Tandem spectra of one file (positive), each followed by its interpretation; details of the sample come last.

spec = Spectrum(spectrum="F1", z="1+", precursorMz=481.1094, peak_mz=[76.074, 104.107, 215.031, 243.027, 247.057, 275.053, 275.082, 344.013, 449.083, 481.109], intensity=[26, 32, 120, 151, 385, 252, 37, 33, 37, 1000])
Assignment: Small ions: 104.107 C5H14NO+. Formula candidates: C17H23N4NaO9P+ 0.25. Observed at 5.2 min.

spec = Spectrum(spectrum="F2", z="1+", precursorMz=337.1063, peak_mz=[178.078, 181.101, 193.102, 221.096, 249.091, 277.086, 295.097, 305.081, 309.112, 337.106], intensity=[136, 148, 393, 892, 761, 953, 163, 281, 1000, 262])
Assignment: Tentative composition C20H17O5+. Observed at 5.2 min.
Peak assignments: 178.078 = C14H10+• | 181.101 = C14H13+ (loss of C6H4O5) | 193.102 = C15H13+ (loss of C5H4O5) | 221.096 = C16H13O+ (loss of C4H4O4) | 249.091 = C17H13O2+ (loss of C3H4O3) | 277.086 = C18H13O3+ (loss of C2H4O2) | 295.097 = C18H15O4+ (loss of C2H2O) | 305.081 = C19H13O4+ (loss of CH4O) | 337.106 = C20H17O5+ (precursor)

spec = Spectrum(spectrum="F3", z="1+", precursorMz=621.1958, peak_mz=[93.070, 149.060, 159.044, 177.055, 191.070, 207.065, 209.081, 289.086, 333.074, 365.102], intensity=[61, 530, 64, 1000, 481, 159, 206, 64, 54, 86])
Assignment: C33H33O12+; most likely C33H32O12 as [M+H]+. No structure assigned. Another ion of the same compound would help confirm this. Observed at 5.3 min.
Peak assignments: 93.070 = C7H9+ | 149.060 = C9H9O2+ | 159.044 = C10H7O2+ | 177.055 = C10H9O3+ | 191.070 = C11H11O3+ | 207.065 = C11H11O4+ | 209.081 = C11H13O4+

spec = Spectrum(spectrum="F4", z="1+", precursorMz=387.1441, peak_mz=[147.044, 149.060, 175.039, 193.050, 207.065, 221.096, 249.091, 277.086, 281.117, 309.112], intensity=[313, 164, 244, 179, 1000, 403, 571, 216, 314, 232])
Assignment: C21H23O7+; most likely C21H22O7 as [M+H]+. No structure assigned. Observed at 5.3 min.
Peak assignments: 147.044 = C9H7O2+ | 149.060 = C9H9O2+ | 175.039 = C10H7O3+ | 193.050 = C10H9O4+ (loss of C11H14O3) | 207.065 = C11H11O4+ (loss of C10H12O3) | 221.096 = C16H13O+ (loss of C5H10O6) | 249.091 = C17H13O2+ (loss of C4H10O5) | 277.086 = C18H13O3+ (loss of C3H10O4) | 281.117 = C18H17O3+ (loss of C3H6O4)

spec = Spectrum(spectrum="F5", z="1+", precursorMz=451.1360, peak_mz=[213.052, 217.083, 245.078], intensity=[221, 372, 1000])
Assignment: C23H24NaO8+; most likely C23H24O8 as [M+Na]+. No structure assigned. Observed at 5.3 min.
Peak assignments: 213.052 = C11H10NaO3+ | 217.083 = C11H14NaO3+ | 245.078 = C12H14NaO4+

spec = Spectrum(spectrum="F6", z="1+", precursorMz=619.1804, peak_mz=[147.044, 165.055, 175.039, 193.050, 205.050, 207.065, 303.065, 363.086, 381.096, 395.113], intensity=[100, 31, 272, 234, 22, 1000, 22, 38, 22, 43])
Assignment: Tentative composition C33H31O12+. Observed at 5.3 min.
Peak assignments: 147.044 = C9H7O2+ | 175.039 = C10H7O3+ | 193.050 = C10H9O4+ | 207.065 = C11H11O4+ | 395.113 = C22H19O7+

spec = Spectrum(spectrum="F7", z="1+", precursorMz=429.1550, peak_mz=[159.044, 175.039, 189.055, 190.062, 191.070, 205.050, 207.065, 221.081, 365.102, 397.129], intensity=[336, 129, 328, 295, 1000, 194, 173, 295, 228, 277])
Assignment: C23H25O8+; most likely C23H24O8 as [M+H]+. No structure assigned. Observed at 5.4 min.
Possible structures for C23H24O8 [M+H]+ (probability): 18% COC(=O)C=Cc1ccc(OCOc2ccc(C=CC(=O)OC)cc2OC)c(OC)c1 | 7% COC(=O)C=Cc1cc(OC)c2c(c1)C(C(=O)OC)C(c1ccc(OC)c(OC)c1)O2 | 75% other
Peak assignments: 159.044 = C10H7O2+ | 175.039 = C10H7O3+ | 189.055 = C11H9O3+ | 190.062 = C11H10O3+• | 191.070 = C11H11O3+ | 205.050 = C11H9O4+ | 207.065 = C11H11O4+ | 221.081 = C12H13O4+ | 397.129 = C22H21O7+ (loss of CH4O)

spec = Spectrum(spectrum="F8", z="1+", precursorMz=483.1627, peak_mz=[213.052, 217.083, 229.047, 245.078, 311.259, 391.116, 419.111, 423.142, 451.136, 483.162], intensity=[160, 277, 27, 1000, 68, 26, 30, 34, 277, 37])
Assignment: Tentative composition C24H28NaO9+. Observed at 5.4 min.
Possible structures for C24H28O9 [M+Na]+ (probability): 36% COC(=O)C=CC1=CC2C(=O)C(OC)(OC)C1C(C(=O)OC)C2c1ccc(OC)c(OC)c1 | 64% other
Peak assignments: 213.052 = C11H10NaO3+ | 217.083 = C11H14NaO3+ | 245.078 = C12H14NaO4+ | 451.136 = C23H24NaO8+ (loss of CH4O) | 483.162 = C24H28NaO9+ (precursor)

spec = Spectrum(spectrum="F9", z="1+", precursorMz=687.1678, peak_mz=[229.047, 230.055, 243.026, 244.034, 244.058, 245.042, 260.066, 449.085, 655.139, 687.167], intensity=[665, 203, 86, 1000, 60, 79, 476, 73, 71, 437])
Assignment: C34H32NaO14+; most likely C34H32O14 as [M+Na]+. No structure assigned. Observed at 5.4 min.
Peak assignments: 229.047 = C11H10NaO4+ | 230.055 = C11H11NaO4+• | 243.026 = C11H8NaO5+ | 244.034 = C11H9NaO5+• | 245.042 = C11H10NaO5+ | 260.066 = C12H13NaO5+• | 449.085 = C22H18NaO9+ | 687.167 = C34H32NaO14+ (precursor)

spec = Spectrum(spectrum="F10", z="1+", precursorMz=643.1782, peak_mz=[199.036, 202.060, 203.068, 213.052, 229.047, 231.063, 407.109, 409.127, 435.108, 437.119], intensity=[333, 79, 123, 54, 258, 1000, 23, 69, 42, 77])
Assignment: C33H32NaO12+; most likely C33H32O12 as [M+Na]+. No structure assigned. Observed at 5.4 min.
Peak assignments: 199.036 = C10H8NaO3+ | 203.068 = C10H12NaO3+ | 229.047 = C11H10NaO4+ | 231.063 = C11H12NaO4+ | 409.127 = C21H22NaO7+ | 435.108 = C24H19O8+ | 437.119 = C31H17O3+

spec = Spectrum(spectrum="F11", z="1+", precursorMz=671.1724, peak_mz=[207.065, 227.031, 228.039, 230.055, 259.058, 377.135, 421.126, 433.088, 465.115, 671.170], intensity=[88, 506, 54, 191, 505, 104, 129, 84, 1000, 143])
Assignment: C34H32NaO13+; most likely C34H32O13 as [M+Na]+. No structure assigned. Observed at 5.5 min.
Peak assignments: 207.065 = C11H11O4+ | 227.031 = C11H8NaO4+ | 230.055 = C11H11NaO4+• | 259.058 = C12H12NaO5+ | 421.126 = C22H22NaO7+ | 465.115 = C23H22NaO9+ | 671.170 = C34H32NaO13+ (precursor)

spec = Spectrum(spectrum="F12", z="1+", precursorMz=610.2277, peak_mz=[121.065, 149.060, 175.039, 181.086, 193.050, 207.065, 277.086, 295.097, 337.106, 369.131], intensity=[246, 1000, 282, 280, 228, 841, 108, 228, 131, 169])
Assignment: C32H36NO11+; most likely C32H32O11 as [M+NH4]+. No structure assigned. Observed at 5.5 min.
Peak assignments: 121.065 = C8H9O+ | 149.060 = C9H9O2+ | 175.039 = C10H7O3+ | 181.086 = C10H13O3+ | 193.050 = C10H9O4+ | 207.065 = C11H11O4+ | 277.086 = C18H13O3+ | 295.097 = C18H15O4+

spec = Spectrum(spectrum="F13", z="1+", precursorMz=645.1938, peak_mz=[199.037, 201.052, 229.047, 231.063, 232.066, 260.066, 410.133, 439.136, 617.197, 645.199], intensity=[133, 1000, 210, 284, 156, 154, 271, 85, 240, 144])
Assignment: Tentative composition C33H34NaO12+. Another ion of the same compound would help confirm this. Observed at 5.5 min.
Peak assignments: 199.037 = C10H8NaO3+ | 201.052 = C10H10NaO3+ | 229.047 = C11H10NaO4+ | 231.063 = C11H12NaO4+ | 260.066 = C12H13NaO5+• | 439.136 = C22H24NaO8+ | 645.199 = C33H34NaO12+ (precursor)

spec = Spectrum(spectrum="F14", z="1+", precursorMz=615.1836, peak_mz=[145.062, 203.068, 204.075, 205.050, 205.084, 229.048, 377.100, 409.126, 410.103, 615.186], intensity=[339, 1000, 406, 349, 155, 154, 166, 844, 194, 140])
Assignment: C32H32NaO11+; most likely C32H32O11 as [M+Na]+. No structure assigned. Observed at 5.5 min.
Peak assignments: 145.062 = C8H10NaO+ | 203.068 = C10H12NaO3+ | 204.075 = C10H13NaO3+• | 205.050 = C11H9O4+ | 205.084 = C10H14NaO3+ | 229.048 = C11H10NaO4+ | 377.100 = C20H18NaO6+ | 409.126 = C21H22NaO7+ | 615.186 = C32H32NaO11+ (precursor)

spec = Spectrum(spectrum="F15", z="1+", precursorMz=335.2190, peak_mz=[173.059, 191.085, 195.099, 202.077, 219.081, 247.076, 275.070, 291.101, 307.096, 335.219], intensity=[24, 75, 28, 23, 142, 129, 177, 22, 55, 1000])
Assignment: Ion formula C18H32NaO4+; adduct and structure open. Another ion of the same compound would help confirm this. Observed at 5.5 min.

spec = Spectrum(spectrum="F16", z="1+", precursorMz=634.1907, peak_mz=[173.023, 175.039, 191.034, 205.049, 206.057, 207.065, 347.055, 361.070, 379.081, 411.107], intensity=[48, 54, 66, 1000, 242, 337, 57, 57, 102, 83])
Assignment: Tentative composition C33H32NO12+. Observed at 5.5 min.
Peak assignments: 175.039 = C10H7O3+ | 191.034 = C10H7O4+ | 205.049 = C11H9O4+ | 206.057 = C11H10O4+• | 207.065 = C11H11O4+ | 411.107 = C22H19O8+

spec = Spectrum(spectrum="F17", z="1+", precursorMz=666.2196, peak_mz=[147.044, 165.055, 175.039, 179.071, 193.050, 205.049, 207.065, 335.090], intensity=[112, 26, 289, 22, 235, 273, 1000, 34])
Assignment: Tentative composition C34H36NO13+. Another ion of the same compound would help confirm this. Observed at 5.5 min.
Peak assignments: 147.044 = C9H7O2+ | 175.039 = C10H7O3+ | 193.050 = C10H9O4+ | 205.049 = C11H9O4+ | 207.065 = C11H11O4+

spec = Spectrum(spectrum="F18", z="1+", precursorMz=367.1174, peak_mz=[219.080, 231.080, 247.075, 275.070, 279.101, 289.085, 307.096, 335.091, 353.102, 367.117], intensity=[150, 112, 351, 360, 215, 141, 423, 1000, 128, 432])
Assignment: Ion formula C21H19O6+; adduct and structure open. Observed at 5.5 min.

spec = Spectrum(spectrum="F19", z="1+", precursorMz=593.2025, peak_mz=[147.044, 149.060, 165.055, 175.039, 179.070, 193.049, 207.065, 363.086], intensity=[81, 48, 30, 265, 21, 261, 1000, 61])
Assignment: Tentative composition C32H33O11+. Another ion of the same compound would help confirm this. Observed at 5.5 min.
Peak assignments: 147.044 = C9H7O2+ | 149.060 = C9H9O2+ | 175.039 = C10H7O3+ | 193.049 = C10H9O4+ | 207.065 = C11H11O4+

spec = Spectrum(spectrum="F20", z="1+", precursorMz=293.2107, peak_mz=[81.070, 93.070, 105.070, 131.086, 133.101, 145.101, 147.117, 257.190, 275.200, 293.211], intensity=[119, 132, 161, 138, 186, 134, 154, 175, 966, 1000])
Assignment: C18H29O3+; most likely C18H28O3 as [M+H]+. No structure assigned. Observed at 5.6 min.
Possible structures for C18H28O3 [M+H]+ (probability): 8% 10-OPDA, CCC=CCC1C=CC(=O)C1CCCCCCCC(=O)O | 8% 8-[3-oxo-2-[(E)-pent-2-enyl]cyclopenten-1-yl]octanoic acid, CCC=CCC1=C(CCCCCCCC(=O)O)CCC1=O | 84% other
Peak assignments: 81.070 = C6H9+ | 93.070 = C7H9+ | 105.070 = C8H9+ (loss of C10H20O3) | 131.086 = C10H11+ (loss of C8H18O3) | 133.101 = C10H13+ (loss of C8H16O3) | 145.101 = C11H13+ (loss of C7H16O3) | 147.117 = C11H15+ (loss of C7H14O3) | 257.190 = C18H25O+ (loss of 2 H2O) | 275.200 = C18H27O2+ (loss of H2O) | 293.211 = C18H29O3+ (precursor)

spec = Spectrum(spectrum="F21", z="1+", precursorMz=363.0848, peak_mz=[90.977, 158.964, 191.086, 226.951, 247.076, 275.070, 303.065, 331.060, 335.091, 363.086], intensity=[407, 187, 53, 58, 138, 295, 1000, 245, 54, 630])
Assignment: Tentative composition C21H15O6+. Observed at 5.7 min.

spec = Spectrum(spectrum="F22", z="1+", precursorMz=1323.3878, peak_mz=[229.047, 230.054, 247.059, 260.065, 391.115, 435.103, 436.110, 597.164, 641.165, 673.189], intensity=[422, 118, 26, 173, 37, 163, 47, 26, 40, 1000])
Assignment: Tentative composition C68H68NaO26+. Some main peaks are unassigned, so the spectrum may be mixed. Observed at 5.7 min.

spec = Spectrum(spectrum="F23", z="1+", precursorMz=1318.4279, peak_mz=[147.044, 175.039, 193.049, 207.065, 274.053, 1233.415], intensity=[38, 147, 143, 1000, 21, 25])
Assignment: C68H72NO26+; most likely C34H34O13 as [2M+NH4]+. No structure assigned. Another ion of the same compound would help confirm this. Observed at 5.7 min.
Peak assignments: 175.039 = C10H7O3+ | 193.049 = C10H9O4+ | 207.065 = C11H11O4+

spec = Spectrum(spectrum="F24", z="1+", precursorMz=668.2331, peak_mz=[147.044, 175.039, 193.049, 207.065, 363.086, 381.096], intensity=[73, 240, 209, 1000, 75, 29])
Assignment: Tentative composition C34H38NO13+. Observed at 5.7 min.
Peak assignments: 147.044 = C9H7O2+ | 175.039 = C10H7O3+ | 193.049 = C10H9O4+ | 207.065 = C11H11O4+

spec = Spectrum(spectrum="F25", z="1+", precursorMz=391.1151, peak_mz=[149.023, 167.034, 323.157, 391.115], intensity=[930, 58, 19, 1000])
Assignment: Tentative composition C21H20NaO6+. This scan alone may not settle the call. Observed at 5.7 min.
Peak assignments: 149.023 = C8H5O3+ | 167.034 = C8H7O4+ | 391.115 = C21H20NaO6+ (precursor)

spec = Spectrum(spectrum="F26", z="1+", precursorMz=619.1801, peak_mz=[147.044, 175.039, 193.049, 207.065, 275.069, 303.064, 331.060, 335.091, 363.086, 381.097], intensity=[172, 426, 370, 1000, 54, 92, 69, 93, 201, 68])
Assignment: Tentative composition C33H31O12+. Observed at 5.7 min.
Peak assignments: 147.044 = C9H7O2+ | 175.039 = C10H7O3+ | 193.049 = C10H9O4+ | 207.065 = C11H11O4+ | 331.060 = C20H11O5+ | 363.086 = C21H15O6+

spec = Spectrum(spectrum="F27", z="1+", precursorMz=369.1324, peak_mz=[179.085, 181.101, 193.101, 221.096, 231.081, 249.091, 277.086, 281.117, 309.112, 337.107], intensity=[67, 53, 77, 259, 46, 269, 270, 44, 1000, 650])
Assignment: C21H21O6+; most likely C21H20O6 as [M+H]+. No structure assigned. Observed at 5.7 min.

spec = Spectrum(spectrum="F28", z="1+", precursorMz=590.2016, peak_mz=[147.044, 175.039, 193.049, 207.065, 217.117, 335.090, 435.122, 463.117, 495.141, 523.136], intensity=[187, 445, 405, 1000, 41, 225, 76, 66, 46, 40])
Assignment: C32H32NO10+; most likely C32H28O10 as [M+NH4]+. No structure assigned. This scan alone may not settle the call. Observed at 5.8 min.
Peak assignments: 147.044 = C9H7O2+ | 175.039 = C10H7O3+ | 193.049 = C10H9O4+ | 207.065 = C11H11O4+ | 463.117 = C29H19O6+ (loss of C3H13NO4)

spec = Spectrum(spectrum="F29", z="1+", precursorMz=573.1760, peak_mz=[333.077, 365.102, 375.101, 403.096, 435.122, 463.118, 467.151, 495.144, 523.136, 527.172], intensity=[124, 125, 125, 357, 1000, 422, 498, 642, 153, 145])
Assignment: C32H29O10+; most likely C32H28O10 as [M+H]+. No structure assigned. Observed at 5.9 min.
Peak assignments: 333.077 = C20H13O5+ | 365.102 = C21H17O6+ | 463.118 = C29H19O6+ (loss of C3H10O4) | 467.151 = C29H23O6+ (loss of C3H6O4) | 495.144 = C30H23O7+ (loss of C2H6O3) | 527.172 = C31H27O8+ (loss of CH2O2)

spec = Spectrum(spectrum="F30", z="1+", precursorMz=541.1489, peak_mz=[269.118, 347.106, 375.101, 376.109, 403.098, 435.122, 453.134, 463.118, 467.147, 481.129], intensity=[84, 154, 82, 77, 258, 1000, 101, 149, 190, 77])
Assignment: Tentative composition C31H25O9+. Observed at 5.9 min.
Peak assignments: 269.118 = C17H17O3+ | 347.106 = C25H15O2+ (loss of C6H10O7) | 403.098 = C27H15O4+ (loss of C4H10O5) | 435.122 = C28H19O5+ (loss of C3H6O4) | 453.134 = C28H21O6+ (loss of C3H4O3) | 463.118 = C29H19O6+ (loss of C2H6O3) | 481.129 = C29H21O7+ (loss of C2H4O2)

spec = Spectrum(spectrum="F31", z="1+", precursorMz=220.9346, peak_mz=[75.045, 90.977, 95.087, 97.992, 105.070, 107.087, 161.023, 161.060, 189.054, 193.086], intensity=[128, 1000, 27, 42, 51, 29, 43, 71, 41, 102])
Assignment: Unassigned. Observed at 5.9 min.

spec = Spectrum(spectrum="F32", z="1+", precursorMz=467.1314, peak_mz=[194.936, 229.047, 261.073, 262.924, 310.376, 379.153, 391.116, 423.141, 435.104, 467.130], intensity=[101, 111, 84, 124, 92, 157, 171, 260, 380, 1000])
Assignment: C23H24NaO9+; most likely C23H24O9 as [M+Na]+. No structure assigned. Observed at 5.9 min.

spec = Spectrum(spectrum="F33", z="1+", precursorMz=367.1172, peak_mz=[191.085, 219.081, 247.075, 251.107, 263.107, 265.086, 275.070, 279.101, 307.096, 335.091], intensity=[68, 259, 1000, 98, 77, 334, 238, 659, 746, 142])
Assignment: C21H19O6+; most likely C21H18O6 as [M+H]+. No structure assigned. Observed at 6.1 min.
Peak assignments: 191.085 = C15H11+ (loss of C6H8O6) | 219.081 = C16H11O+ (loss of C5H8O5) | 247.075 = C17H11O2+ (loss of C4H8O4) | 251.107 = C17H15O2+ (loss of C4H4O4) | 263.107 = C18H15O2+ (loss of C3H4O4) | 265.086 = C17H13O3+ (loss of C4H6O3) | 275.070 = C18H11O3+ (loss of C3H8O3) | 279.101 = C18H15O3+ (loss of C3H4O3) | 307.096 = C19H15O4+ (loss of C2H4O2)

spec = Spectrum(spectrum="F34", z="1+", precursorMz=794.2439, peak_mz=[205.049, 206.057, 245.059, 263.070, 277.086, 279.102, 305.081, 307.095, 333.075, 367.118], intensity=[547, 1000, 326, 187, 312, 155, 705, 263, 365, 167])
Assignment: Tentative composition C43H40NO14+. Observed at 6.1 min.
Peak assignments: 205.049 = C11H9O4+ | 206.057 = C11H10O4+• | 245.059 = C17H9O2+ | 263.070 = C17H11O3+ | 277.086 = C18H13O3+ | 279.102 = C18H15O3+ | 305.081 = C19H13O4+ | 367.118 = C21H19O6+

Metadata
Source: Stachytarpheta cayennensis
Mass spectrometer: Q Exactive
Extract: methanol-water (4:1)
Method: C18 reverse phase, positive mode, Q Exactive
Latitude and longitude as deposited: 21.62 N, 158.02 W
Material: plant
Dataset: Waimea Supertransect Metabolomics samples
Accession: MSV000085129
